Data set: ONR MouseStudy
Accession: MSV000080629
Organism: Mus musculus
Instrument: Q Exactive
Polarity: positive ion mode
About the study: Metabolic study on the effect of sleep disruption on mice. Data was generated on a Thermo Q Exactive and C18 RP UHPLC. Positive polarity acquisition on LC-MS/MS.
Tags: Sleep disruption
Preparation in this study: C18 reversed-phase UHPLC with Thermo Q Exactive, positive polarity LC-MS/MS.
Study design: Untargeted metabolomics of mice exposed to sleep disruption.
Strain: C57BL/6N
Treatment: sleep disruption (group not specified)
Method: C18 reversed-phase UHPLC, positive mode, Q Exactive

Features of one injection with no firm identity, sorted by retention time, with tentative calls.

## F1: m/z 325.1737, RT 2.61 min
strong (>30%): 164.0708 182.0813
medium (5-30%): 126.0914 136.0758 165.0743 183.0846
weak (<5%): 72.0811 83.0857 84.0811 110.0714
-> Tentative composition C16H25N2O5+. The call may need more than this one scan. Confidence 0.57.
Peak assignments: 126.0914 = C7H12NO+; 136.0758 = C8H10NO+; 164.0708 = C9H10NO2+; 182.0813 = C9H12NO3+

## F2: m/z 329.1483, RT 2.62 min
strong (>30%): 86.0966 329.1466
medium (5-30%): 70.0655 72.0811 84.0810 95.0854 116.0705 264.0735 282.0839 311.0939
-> Low-mass fragments fit 116.0705 C5H10NO2+, 95.0854 C7H11+, 86.0966 C5H12N+, 84.0810 C5H10N+, 72.0811 C4H10N+, 70.0655 C4H8N+. Commonly read as 86.0966 (leucine or isoleucine immonium), 84.0810 (lysine or pipecolate immonium), 70.0655 (proline immonium), though other structures fit. Candidate ion formulas, none certain: C18H21N2O4+ (score 0.33, explains 76%).

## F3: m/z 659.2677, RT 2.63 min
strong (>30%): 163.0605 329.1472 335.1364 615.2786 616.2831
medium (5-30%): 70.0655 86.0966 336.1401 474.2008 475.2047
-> Tentative composition C33H40N4NaO9+. Confidence 0.74.
Peak assignments: 70.0655 = C4H8N+; 86.0966 = C5H12N+; 615.2786 = C32H40N4NaO7+ (CO2 lost)

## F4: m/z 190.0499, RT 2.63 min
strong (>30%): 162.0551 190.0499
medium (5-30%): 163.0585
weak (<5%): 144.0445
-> [M+H]+ of C10H7NO3, probably Kynurenic acid, O=C(O)c1cc(=O)c2ccccc2[nH]1. Class: Quinolines and derivatives. Confidence 0.79.
Peak assignments: 162.0551 = C9H8NO2+ (CO lost); 190.0499 = precursor
Ranked candidates for C10H7NO3 [M+H]+: Kynurenic acid, O=C(O)c1cc(=O)c2ccccc2[nH]1 0.79; 8-hydroxy-2-quinolinecarboxylic acid, O=C(O)c1ccc2cccc(O)c2n1 0.05; other 0.16

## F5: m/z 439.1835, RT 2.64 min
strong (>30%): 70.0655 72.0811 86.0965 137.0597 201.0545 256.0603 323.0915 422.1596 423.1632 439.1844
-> Likely formula C24H26N2O6 ([M+H]+, ion C24H27N2O6+). This scan alone may not settle the call. Confidence 0.73.
Peak assignments: 70.0655 = C4H8N+; 72.0811 = C4H10N+; 86.0965 = C5H12N+; 137.0597 = C8H9O2+; 201.0545 = C12H9O3+; 256.0603 = C14H10NO4+; 323.0915 = C19H15O5+; 422.1596 = C24H24NO6+ (NH3 lost); 439.1844 = precursor

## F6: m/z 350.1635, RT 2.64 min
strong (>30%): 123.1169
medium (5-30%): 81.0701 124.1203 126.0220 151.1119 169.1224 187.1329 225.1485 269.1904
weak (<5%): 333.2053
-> Low-mass fragments fit 123.1169 C9H15+, 81.0701 C6H9+. Candidate ion formulas, none certain: C15H28NO6S+ (score 0.24, explains 80%).

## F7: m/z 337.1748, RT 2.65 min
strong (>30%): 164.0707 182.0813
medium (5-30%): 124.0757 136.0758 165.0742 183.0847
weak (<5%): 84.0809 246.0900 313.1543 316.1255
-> Likely formula C17H24N2O5 ([M+H]+, ion C17H25N2O5+). This scan alone may not settle the call. Confidence 0.79.
Peak assignments: 124.0757 = C7H10NO+; 136.0758 = C8H10NO+; 164.0707 = C9H10NO2+; 182.0813 = C9H12NO3+

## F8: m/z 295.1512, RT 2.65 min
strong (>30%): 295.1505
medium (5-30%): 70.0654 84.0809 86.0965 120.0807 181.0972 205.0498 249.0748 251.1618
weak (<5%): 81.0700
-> Losses from the precursor: CO2 to 251.1618. Low-mass fragments fit 120.0807 C8H10N+, 86.0965 C5H12N+, 84.0809 C5H10N+, 81.0700 C6H9+, 70.0654 C4H8N+. Commonly read as 120.0807 (phenylalanine immonium), 86.0965 (leucine or isoleucine immonium), 84.0809 (lysine or pipecolate immonium), though other structures fit.

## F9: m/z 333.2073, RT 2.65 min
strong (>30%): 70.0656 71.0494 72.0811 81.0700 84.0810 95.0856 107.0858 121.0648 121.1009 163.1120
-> Low-mass fragments fit 121.1009 C9H13+, 107.0858 C8H11+, 95.0856 C7H11+, 84.0810 C5H10N+, 81.0700 C6H9+, 72.0811 C4H10N+, 70.0656 C4H8N+. Commonly read as 84.0810 (lysine or pipecolate immonium), 70.0656 (proline immonium), though other structures fit.

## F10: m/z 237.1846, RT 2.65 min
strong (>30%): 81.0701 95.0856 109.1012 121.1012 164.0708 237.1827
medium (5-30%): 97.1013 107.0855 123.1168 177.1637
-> Losses from the precursor: C2H4O2 to 177.1637. Low-mass fragments fit 123.1168 C9H15+, 121.1012 C9H13+, 109.1012 C8H13+, 107.0855 C8H11+, 97.1013 C7H13+, 95.0856 C7H11+, 81.0701 C6H9+.

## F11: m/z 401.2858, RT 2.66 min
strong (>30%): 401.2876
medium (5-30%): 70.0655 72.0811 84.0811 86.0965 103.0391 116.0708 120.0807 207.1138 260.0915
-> Low-mass fragments fit 120.0807 C8H10N+, 116.0708 C5H10NO2+, 103.0391 C4H7O3+, 86.0965 C5H12N+, 84.0811 C5H10N+, 72.0811 C4H10N+, 70.0655 C4H8N+. Commonly read as 120.0807 (phenylalanine immonium), 86.0965 (leucine or isoleucine immonium), 84.0811 (lysine or pipecolate immonium), though other structures fit.

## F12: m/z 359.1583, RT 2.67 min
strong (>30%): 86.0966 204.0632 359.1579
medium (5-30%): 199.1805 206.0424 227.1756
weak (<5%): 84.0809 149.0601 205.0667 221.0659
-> Likely formula C17H24N2O5 ([M+Na]+, ion C17H24N2NaO5+). Confidence 0.76.
Peak assignments: 84.0809 = C5H10N+; 86.0966 = C5H12N+; 149.0601 = C9H9O2+; 204.0632 = C9H11NNaO3+; 206.0424 = C8H9NNaO4+; 359.1579 = precursor

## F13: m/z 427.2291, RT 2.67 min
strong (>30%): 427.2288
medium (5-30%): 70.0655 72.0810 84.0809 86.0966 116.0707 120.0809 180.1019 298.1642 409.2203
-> Losses from the precursor: H2O to 409.2203. Low-mass fragments fit 120.0809 C8H10N+, 116.0707 C5H10NO2+, 86.0966 C5H12N+, 84.0809 C5H10N+, 72.0810 C4H10N+, 70.0655 C4H8N+. Commonly read as 120.0809 (phenylalanine immonium), 86.0966 (leucine or isoleucine immonium), 84.0809 (lysine or pipecolate immonium), though other structures fit.

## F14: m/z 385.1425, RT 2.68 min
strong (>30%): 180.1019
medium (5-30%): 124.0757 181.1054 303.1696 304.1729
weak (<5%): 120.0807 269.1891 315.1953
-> Candidate ion formulas, none certain: C17H25N2O6S+ (score 0.21, explains 78%).

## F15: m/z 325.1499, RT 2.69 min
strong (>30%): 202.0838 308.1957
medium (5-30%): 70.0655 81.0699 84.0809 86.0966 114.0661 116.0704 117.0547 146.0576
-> Tentative composition C17H22N2NaO3+. Another ion of the same compound would help confirm this. Confidence 0.84.
Peak assignments: 70.0655 = C4H8N+; 81.0699 = C6H9+; 84.0809 = C5H10N+; 86.0966 = C5H12N+; 116.0704 = C5H10NO2+; 117.0547 = C5H9O3+; 146.0576 = C7H9NNaO+; 202.0838 = C10H13NNaO2+

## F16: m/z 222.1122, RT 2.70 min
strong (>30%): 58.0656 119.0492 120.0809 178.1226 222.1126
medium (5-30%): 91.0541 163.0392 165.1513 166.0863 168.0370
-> Likely formula C12H15NO3 ([M+H]+, ion C12H16NO3+). Confidence 0.82.
Peak assignments: 58.0656 = C3H8N+; 91.0541 = C7H7+; 119.0492 = C8H7O+; 120.0809 = C8H10N+; 163.0392 = C9H7O3+ (C3H9N lost); 166.0863 = C9H12NO2+ (C3H4O lost); 178.1226 = C11H16NO+ (CO2 lost); 222.1126 = precursor

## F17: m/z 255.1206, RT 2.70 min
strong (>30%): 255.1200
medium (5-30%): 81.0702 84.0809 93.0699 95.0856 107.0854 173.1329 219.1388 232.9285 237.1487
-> Low-mass fragments fit 107.0854 C8H11+, 95.0856 C7H11+, 93.0699 C7H9+, 84.0809 C5H10N+, 81.0702 C6H9+. Commonly read as 84.0809 (lysine or pipecolate immonium), though other structures fit.

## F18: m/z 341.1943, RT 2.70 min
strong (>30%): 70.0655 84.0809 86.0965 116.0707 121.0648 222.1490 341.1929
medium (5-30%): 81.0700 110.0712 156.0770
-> Low-mass fragments fit 116.0707 C5H10NO2+, 86.0965 C5H12N+, 84.0809 C5H10N+, 81.0700 C6H9+, 70.0655 C4H8N+. Commonly read as 86.0965 (leucine or isoleucine immonium), 84.0809 (lysine or pipecolate immonium), 70.0655 (proline immonium), though other structures fit. Candidate ion formulas, none certain: C19H25N4O2+ (score 0.34, explains 100%).

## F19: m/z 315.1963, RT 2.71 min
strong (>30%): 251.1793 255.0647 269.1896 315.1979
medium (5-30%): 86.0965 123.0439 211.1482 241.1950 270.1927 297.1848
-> Losses from the precursor: H2O to 297.1848, CH2O2 + H2O to 251.1793, C2H2O3 to 241.1950. Low-mass fragments fit 86.0965 C5H12N+. Commonly read as 86.0965 (leucine or isoleucine immonium), though other structures fit.

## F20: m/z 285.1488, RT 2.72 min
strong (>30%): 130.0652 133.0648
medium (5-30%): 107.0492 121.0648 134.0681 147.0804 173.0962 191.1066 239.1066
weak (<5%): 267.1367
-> Likely formula C18H20O3 ([M+H]+, ion C18H21O3+). Confidence 0.78.
Peak assignments: 107.0492 = C7H7O+; 121.0648 = C8H9O+; 133.0648 = C9H9O+; 147.0804 = C10H11O+; 173.0962 = C12H13O+; 191.1066 = C12H15O2+ (C6H6O lost); 239.1066 = C16H15O2+ (C2H6O lost); 267.1367 = C18H19O2+ (H2O lost)
Ranked candidates for C18H20O3 [M+H]+: CC1c2cc(CCCO)ccc2OC1c1ccc(O)cc1 0.10; CC(O)Cc1ccc2c(c1)C(C)C(c1ccc(O)cc1)O2 0.04; other 0.86

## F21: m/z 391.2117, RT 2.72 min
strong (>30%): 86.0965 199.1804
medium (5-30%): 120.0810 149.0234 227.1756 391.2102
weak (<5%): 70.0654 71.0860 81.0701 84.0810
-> Low-mass fragments fit 120.0810 C8H10N+, 86.0965 C5H12N+. Commonly read as 86.0965 (leucine or isoleucine immonium), though other structures fit. Candidate ion formulas, none certain: C21H32N2O3P+ (score 0.11, explains 97%).

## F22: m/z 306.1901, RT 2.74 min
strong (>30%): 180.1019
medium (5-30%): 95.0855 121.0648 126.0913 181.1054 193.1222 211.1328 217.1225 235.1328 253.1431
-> Composition C14H28NO6+; not identified further. This scan alone may not settle the call. Some main peaks are unassigned, so the spectrum may be mixed.

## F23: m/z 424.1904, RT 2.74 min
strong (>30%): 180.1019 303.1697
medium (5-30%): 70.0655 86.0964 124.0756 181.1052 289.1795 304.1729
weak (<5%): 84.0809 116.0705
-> Low-mass fragments fit 86.0964 C5H12N+, 70.0655 C4H8N+. Candidate ion formulas, none certain: C20H30N3O5S+ (score 0.09, explains 100%).

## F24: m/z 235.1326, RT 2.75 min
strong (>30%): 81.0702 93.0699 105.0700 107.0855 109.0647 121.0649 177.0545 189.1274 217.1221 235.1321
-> Losses from the precursor: H2O to 217.1221, CH2O2 to 189.1274. Low-mass fragments fit 107.0855 C8H11+, 105.0700 C8H9+, 93.0699 C7H9+, 81.0702 C6H9+.

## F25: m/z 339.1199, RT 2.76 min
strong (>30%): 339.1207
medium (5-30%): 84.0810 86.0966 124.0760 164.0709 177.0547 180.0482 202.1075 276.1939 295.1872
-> Low-mass fragments fit 86.0966 C5H12N+, 84.0810 C5H10N+. Commonly read as 86.0966 (leucine or isoleucine immonium), 84.0810 (lysine or pipecolate immonium), though other structures fit.

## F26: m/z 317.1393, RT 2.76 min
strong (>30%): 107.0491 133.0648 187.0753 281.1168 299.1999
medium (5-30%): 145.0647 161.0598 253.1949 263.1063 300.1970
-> Likely formula C18H20O5 ([M+H]+, ion C18H21O5+). Confidence 0.76.
Peak assignments: 107.0491 = C7H7O+; 133.0648 = C9H9O+; 145.0647 = C10H9O+; 161.0598 = C10H9O2+; 187.0753 = C12H11O2+; 263.1063 = C18H15O2+ (3 H2O lost); 281.1168 = C18H17O3+ (2 H2O lost)

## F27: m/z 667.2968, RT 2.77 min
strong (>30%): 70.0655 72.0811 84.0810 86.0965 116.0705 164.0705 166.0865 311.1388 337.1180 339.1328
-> Likely formula C34H42N4O10 ([M+H]+, ion C34H43N4O10+). This scan alone may not settle the call. Confidence 0.71.
Peak assignments: 70.0655 = C4H8N+; 72.0811 = C4H10N+; 84.0810 = C5H10N+; 86.0965 = C5H12N+; 116.0705 = C5H10NO2+; 164.0705 = C9H10NO2+; 166.0865 = C9H12NO2+; 311.1388 = C18H19N2O3+; 337.1180 = C19H17N2O4+; 339.1328 = C19H19N2O4+
Ranked candidates for C34H42N4O10 [M+H]+: Cc1c(C=O)[nH]c(Cc2[nH]c3c(c2C)C(=O)C(C(=O)O)C3c2[nH]c(CC3NC(=O)C(C(O)CO)C3C)c(C)c2CCC(=O)O)c1CCO (in silico) 0.08; COC(=O)C1C(=O)C2=C(C)C(CC3NC(=O)C(C)=C3CCO)=NC2C1c1[nH]c(CC2NC(=O)C(C(O)CO)=C2C)c(C)c1CCC(=O)O 0.03; other 0.89

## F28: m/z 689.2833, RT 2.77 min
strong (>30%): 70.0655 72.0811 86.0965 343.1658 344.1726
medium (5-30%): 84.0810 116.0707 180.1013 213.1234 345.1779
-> Tentative composition C34H42N4NaO10+. Another ion of the same compound would help confirm this. Confidence 0.52.
Peak assignments: 70.0655 = C4H8N+; 72.0811 = C4H10N+; 84.0810 = C5H10N+; 86.0965 = C5H12N+; 116.0707 = C5H10NO2+; 180.1013 = C10H14NO2+; 213.1234 = C10H17N2O3+

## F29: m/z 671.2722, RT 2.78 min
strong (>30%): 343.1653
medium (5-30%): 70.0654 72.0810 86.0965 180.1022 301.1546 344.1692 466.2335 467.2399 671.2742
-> Low-mass fragments fit 86.0965 C5H12N+, 72.0810 C4H10N+, 70.0654 C4H8N+. Commonly read as 86.0965 (leucine or isoleucine immonium), though other structures fit.

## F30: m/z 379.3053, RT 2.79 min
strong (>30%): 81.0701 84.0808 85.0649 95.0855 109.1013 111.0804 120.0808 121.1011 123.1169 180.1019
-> Low-mass fragments fit 123.1169 C9H15+, 121.1011 C9H13+, 120.0808 C8H10N+, 109.1013 C8H13+, 95.0855 C7H11+, 84.0808 C5H10N+, 81.0701 C6H9+. Commonly read as 120.0808 (phenylalanine immonium), 84.0808 (lysine or pipecolate immonium), though other structures fit. Candidate ion formulas, none certain: C21H39N4O2+ (score 0.15, explains 96%).
